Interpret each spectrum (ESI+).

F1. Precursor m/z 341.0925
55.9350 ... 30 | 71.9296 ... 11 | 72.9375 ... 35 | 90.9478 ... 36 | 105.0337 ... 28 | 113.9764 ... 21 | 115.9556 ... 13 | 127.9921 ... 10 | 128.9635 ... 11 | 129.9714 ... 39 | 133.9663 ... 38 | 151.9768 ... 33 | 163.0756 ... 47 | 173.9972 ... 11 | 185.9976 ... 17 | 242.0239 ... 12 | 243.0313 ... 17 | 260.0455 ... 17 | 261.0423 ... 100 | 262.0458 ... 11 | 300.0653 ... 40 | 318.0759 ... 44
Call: Reads as iron adduct ion (FeC14H23NO5+). (p = 0.85). Elutes at 3.2 min.

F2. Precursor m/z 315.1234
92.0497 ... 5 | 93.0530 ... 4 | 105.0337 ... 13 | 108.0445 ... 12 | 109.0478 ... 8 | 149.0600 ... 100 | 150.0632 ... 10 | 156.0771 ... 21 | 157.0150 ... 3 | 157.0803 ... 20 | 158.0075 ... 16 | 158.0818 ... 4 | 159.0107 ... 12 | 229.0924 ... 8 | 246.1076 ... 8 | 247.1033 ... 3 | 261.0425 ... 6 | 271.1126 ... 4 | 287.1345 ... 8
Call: C18H19O5+; most likely C18H18O5 as [M+H]+. No structure assigned. (p = 0.71). Elutes at 3.2 min.

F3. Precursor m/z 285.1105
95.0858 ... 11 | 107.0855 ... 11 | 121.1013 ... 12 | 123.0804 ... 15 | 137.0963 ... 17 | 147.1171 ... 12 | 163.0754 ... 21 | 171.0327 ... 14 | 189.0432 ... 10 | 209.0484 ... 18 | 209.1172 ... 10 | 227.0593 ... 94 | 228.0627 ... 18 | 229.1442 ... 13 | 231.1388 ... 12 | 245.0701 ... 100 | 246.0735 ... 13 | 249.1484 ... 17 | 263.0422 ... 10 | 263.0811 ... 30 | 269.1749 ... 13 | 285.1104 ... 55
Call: The ion is C12H22KO5+. This ion alone may not settle the call. Much of the strong signal is not assigned to this ion. Elutes at 3.2 min.

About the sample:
Organism or sample type: Mus musculus
Instrument: Q Exactive
Preparation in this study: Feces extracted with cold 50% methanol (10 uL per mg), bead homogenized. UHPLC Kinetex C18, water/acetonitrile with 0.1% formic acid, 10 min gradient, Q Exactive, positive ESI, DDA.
Method: C18 positive mode DDA Q Exactive
Material: serum
Data set: Maternal Infant Mouse Antibiotics
